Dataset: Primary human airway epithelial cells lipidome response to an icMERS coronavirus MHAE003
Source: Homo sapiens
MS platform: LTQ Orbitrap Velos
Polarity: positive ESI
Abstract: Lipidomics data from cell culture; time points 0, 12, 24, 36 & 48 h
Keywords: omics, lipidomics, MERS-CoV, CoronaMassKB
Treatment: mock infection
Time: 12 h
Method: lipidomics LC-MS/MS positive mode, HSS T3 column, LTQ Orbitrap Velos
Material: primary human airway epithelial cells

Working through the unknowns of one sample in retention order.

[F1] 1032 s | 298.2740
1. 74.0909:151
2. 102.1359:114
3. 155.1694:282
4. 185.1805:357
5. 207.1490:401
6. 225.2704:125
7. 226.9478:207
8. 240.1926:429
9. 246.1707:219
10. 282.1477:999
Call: Ion formula C18H36NO2+; adduct and structure open. Some main peaks are unassigned, so the spectrum may be mixed.

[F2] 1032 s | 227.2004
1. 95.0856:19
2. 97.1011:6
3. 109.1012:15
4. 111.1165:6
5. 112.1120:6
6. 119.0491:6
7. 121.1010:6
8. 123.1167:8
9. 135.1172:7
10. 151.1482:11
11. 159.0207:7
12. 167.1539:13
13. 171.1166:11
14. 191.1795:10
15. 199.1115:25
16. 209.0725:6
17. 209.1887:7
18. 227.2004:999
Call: Ion C14H27O2+, likely [M+H]+ of C14H26O2; structure open.
Fragment ions: 95.0856 C7H11+ (C7H16O2 lost); 97.1011 C7H13+ (C7H14O2 lost); 109.1012 C8H13+ (C6H14O2 lost); 111.1165 C8H15+ (C6H12O2 lost); 121.1010 C9H13+ (C5H14O2 lost); 123.1167 C9H15+ (C5H12O2 lost); 151.1482 C11H19+ (C3H8O2 lost); 191.1795 C14H23+ (2 H2O lost); 209.1887 C14H25O+ (H2O lost); 227.2004 C14H27O2+ precursor

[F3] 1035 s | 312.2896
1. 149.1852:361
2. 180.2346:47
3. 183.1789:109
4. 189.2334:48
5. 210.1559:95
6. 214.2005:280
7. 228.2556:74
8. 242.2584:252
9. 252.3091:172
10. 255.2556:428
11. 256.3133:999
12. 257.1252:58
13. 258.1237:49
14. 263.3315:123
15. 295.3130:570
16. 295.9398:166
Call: Ion formula C19H38NO2+; adduct and structure open. Some main peaks are unassigned, so the spectrum may be mixed.

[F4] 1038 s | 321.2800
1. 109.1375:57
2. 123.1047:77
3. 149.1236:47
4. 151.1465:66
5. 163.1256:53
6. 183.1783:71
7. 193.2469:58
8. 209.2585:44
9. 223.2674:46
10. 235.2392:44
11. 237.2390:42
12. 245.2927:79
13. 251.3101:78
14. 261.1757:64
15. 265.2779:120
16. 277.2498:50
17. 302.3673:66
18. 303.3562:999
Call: Tentative composition C21H37O2+. A better scan would help confirm this. Some main peaks are unassigned, so the spectrum may be mixed.

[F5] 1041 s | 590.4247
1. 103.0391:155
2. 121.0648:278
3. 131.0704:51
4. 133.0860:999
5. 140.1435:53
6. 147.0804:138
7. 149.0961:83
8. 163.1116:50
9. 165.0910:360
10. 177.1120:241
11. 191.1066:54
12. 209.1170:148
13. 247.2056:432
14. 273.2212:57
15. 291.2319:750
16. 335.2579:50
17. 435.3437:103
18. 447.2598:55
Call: [M+NH4]+ of C31H56O9; a weak lead is CCCCCCCCCc1ccc(OCCOCCOCCOCCOCCOCCOCCOCCO)cc1 or something close to it.
Fragment ions: 103.0391 C4H7O3+; 121.0648 C8H9O+; 131.0704 C6H11O3+; 147.0804 C10H11O+; 149.0961 C10H13O+; 163.1116 C11H15O+; 165.0910 C10H13O2+; 191.1066 C12H15O2+; 209.1170 C12H17O3+; 247.2056 C17H27O+; 273.2212 C19H29O+; 291.2319 C19H31O2+; 447.2598 C22H39O9+ (C9H21N lost)
Chance of each structure for C31H56O9 [M+NH4]+: CCCCCCCCCc1ccc(OCCOCCOCCOCCOCCOCCOCCOCCO)cc1, p=0.26; CCCCCCC(C)(C)c1ccc(OCCOCCOCCOCCOCCOCCOCCOCCO)cc1, p=0.11; none of these, p=0.63

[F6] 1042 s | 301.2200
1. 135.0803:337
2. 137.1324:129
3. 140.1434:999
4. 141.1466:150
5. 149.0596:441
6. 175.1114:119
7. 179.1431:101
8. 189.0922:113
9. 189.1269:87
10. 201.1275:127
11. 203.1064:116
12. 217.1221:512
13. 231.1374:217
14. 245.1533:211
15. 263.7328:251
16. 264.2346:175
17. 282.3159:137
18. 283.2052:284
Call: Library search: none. No confident formula. By mass alone: 137.1324 C10H17+.

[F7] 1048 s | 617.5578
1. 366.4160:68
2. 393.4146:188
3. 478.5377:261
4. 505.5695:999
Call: Likely inorganic or metal-containing ion. A better scan would help confirm this.

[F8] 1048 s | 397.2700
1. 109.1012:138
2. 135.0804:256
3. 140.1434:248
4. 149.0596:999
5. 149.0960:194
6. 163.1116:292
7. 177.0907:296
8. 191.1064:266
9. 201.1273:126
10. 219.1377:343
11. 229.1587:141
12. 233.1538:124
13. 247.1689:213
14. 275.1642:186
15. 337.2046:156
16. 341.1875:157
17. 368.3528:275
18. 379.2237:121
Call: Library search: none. No confident formula. By mass alone: 140.1434 C9H18N+, 109.1012 C8H13+.

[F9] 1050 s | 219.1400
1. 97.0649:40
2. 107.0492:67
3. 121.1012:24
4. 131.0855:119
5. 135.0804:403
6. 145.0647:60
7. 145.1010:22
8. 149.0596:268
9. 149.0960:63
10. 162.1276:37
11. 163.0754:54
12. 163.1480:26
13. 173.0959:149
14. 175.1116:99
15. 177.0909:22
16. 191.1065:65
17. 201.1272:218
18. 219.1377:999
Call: Ion C14H19O2+, likely [M+H]+ of C14H18O2; structure open.
Fragment ions: 97.0649 C6H9O+ (C8H10O lost); 107.0492 C7H7O+ (C7H12O lost); 121.1012 C9H13+ (C5H6O2 lost); 131.0855 C10H11+ (C4H8O2 lost); 135.0804 C9H11O+ (C5H8O lost); 145.0647 C10H9O+ (C4H10O lost); 145.1010 C11H13+ (C3H6O2 lost); 149.0596 C9H9O2+ (C5H10 lost); 149.0960 C10H13O+ (C4H6O lost); 163.0754 C10H11O2+ (C4H8 lost); 163.1480 C12H19+ (C2O2 lost); 173.0959 C12H13O+ (C2H6O lost); 175.1116 C12H15O+ (C2H4O lost); 177.0909 C11H13O2+ (C3H6 lost); 191.1065 C12H15O2+ (C2H4 lost); 201.1272 C14H17O+ (H2O lost); 219.1377 C14H19O2+ precursor

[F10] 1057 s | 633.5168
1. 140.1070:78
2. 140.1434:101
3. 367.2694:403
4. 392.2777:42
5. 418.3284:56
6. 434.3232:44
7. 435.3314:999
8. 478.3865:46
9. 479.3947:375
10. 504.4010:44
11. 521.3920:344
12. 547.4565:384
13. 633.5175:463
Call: Likely inorganic or metal-containing ion. A better scan would help confirm this.

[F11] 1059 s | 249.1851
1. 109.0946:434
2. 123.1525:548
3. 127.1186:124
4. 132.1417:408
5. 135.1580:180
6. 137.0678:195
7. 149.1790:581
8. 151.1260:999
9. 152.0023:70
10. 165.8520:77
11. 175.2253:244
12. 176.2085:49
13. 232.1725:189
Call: Tentative composition C16H25O2+. A better scan would help confirm this. Some main peaks are unassigned, so the spectrum may be mixed.

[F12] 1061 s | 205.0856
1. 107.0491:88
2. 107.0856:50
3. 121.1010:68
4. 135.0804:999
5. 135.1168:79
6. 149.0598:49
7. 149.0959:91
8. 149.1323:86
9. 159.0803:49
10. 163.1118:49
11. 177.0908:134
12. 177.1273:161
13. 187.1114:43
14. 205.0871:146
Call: Tentative composition C12H13O3+.
Fragment ions: 107.0491 C7H7O+ (C5H6O2 lost); 107.0856 C8H11+ (C4H2O3 lost); 121.1010 C9H13+ (C3O3 lost); 135.0804 C9H11O+ (C3H2O2 lost); 149.0598 C9H9O2+ (C3H4O lost); 149.0959 C10H13O+ (C2O2 lost); 159.0803 C11H11O+ (CH2O2 lost); 177.0908 C11H13O2+ (CO lost); 205.0871 C12H13O3+ precursor

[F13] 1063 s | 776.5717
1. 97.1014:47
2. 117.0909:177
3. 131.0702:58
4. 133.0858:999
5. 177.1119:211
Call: [M+NH4]+ of C38H78O14; a weak lead is CCCCCCCCCCCCOCCOCCOCCOCCOCCOCCOCCOCCOCCOCCOCCOCCOCCO or something close to it. Likely class: Organooxygen compounds.
Fragment ions: 97.1014 C7H13+; 117.0909 C6H13O2+; 131.0702 C6H11O3+; 133.0858 C6H13O3+; 177.1119 C8H17O4+
Chance of each structure for C38H78O14 [M+NH4]+: CCCCCCCCCCCCOCCOCCOCCOCCOCCOCCOCCOCCOCCOCCOCCOCCOCCO, p=0.56; none of these, p=0.44

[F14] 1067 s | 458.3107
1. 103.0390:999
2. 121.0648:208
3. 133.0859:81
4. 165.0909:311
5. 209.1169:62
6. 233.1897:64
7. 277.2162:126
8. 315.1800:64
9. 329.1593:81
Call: Ion C24H44NO7+, likely [M+NH4]+ of C24H40O7; structure open. Likely class: Benzene and substituted derivatives.
Fragment ions: 103.0390 C4H7O3+; 121.0648 C8H9O+; 165.0909 C10H13O2+; 209.1169 C12H17O3+; 233.1897 C16H25O+; 277.2162 C18H29O2+ (C6H15NO5 lost); 315.1800 C16H27O6+ (C8H17NO lost); 329.1593 C16H25O7+ (C8H19N lost)
Chance of each structure for C24H40O7 [M+NH4]+: CCCCCC(C)(C)c1ccc(OCCOCCOCCOCCOCC(=O)O)cc1, p=0.20; CC(C)(C)CC(C)(C)c1ccc(OCCOCCOCCOCCOCC(=O)O)cc1 (in silico), p=0.16; none of these, p=0.64

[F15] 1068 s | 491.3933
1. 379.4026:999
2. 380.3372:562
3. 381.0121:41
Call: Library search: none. Candidate ion formulas, none certain: C28H51N4O3+, score 0.11.

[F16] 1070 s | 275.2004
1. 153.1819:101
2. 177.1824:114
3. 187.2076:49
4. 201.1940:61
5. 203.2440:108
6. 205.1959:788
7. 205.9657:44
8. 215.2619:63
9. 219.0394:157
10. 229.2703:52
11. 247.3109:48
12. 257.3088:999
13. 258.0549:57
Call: Tentative composition C18H27O2+. A better scan would help confirm this. Some main peaks are unassigned, so the spectrum may be mixed.

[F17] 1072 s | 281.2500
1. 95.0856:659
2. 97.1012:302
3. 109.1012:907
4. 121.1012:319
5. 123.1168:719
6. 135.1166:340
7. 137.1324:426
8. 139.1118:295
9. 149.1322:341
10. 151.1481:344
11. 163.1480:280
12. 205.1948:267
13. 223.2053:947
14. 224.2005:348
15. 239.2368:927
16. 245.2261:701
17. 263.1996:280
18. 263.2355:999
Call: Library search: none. No confident formula.

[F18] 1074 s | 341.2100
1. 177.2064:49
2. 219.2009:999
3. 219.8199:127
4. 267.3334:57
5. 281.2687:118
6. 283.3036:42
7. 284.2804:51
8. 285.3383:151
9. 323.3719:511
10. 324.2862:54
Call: Ion formula C22H29O3+; adduct and structure open. A better scan would help confirm this. Some main peaks are unassigned, so the spectrum may be mixed.

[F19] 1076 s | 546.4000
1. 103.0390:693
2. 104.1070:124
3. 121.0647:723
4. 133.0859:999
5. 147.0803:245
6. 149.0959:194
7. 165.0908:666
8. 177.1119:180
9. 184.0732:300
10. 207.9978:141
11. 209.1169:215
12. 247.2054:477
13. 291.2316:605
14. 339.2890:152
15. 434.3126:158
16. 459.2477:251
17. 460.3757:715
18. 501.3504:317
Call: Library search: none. Candidate ion formulas, none certain: C29H56NO8+, score 0.30. By mass alone: 104.1070 C5H14NO+, 103.0390 C4H7O3+.

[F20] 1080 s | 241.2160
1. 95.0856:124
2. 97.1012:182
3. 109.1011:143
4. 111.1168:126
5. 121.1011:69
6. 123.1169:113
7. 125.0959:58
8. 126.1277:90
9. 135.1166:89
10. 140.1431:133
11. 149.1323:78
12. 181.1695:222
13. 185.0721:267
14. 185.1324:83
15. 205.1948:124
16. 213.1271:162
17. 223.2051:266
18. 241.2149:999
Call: Ion C15H29O2+, likely [M+H]+ of C15H28O2; structure open.
Fragment ions: 95.0856 C7H11+ (C8H18O2 lost); 97.1012 C7H13+ (C8H16O2 lost); 109.1011 C8H13+ (C7H16O2 lost); 111.1168 C8H15+ (C7H14O2 lost); 121.1011 C9H13+ (C6H16O2 lost); 123.1169 C9H15+ (C6H14O2 lost); 125.0959 C8H13O+ (C7H16O lost); 205.1948 C15H25+ (2 H2O lost); 223.2051 C15H27O+ (H2O lost); 241.2149 C15H29O2+ precursor

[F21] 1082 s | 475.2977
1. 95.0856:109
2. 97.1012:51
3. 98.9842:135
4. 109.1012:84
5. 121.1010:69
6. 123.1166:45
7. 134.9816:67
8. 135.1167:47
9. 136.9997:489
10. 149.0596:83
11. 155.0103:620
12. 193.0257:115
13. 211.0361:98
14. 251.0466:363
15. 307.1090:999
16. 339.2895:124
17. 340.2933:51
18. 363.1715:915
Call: Tentative composition C28H44O4P+.
Fragment ions: 95.0856 C7H11+; 97.1012 C7H13+; 98.9842 H4O4P+; 109.1012 C8H13+; 121.1010 C9H13+; 123.1166 C9H15+; 135.1167 C10H15+; 136.9997 C3H6O4P+; 251.0466 C12H12O4P+; 307.1090 C16H20O4P+ (C12H24 lost); 363.1715 C20H28O4P+ (C8H16 lost)
Chance of each structure for C28H43O4P [M+H]+: CC(C)(C)CC(C)(C)c1ccc(OP(=O)(O)Oc2ccc(C(C)(C)CC(C)(C)C)cc2)cc1, p=0.14; none of these, p=0.86

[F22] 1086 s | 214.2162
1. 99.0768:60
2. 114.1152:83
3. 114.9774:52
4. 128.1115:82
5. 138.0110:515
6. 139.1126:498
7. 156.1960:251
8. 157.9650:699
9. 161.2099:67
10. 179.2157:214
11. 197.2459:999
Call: Tentative composition C13H28NO+. A better scan would help confirm this. Some main peaks are unassigned, so the spectrum may be mixed.

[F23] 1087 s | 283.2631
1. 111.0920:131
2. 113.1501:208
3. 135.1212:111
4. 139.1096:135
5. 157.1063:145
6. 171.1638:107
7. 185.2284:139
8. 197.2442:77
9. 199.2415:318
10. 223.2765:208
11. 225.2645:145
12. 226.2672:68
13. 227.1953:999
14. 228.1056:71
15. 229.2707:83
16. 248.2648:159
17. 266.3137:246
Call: Ion formula C18H35O2+; adduct and structure open. A better scan would help confirm this. Some main peaks are unassigned, so the spectrum may be mixed.

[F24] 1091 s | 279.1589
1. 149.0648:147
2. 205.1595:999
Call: Tentative composition C16H23O4+.
Fragment ions: 205.1595 C14H21O+ (C2H2O3 lost)

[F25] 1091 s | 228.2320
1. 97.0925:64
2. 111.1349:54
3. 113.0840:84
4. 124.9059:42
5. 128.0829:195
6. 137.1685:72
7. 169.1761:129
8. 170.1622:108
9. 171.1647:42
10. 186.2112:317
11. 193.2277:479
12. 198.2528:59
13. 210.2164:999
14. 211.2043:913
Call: Tentative composition C14H30NO+. Some main peaks are unassigned, so the spectrum may be mixed.
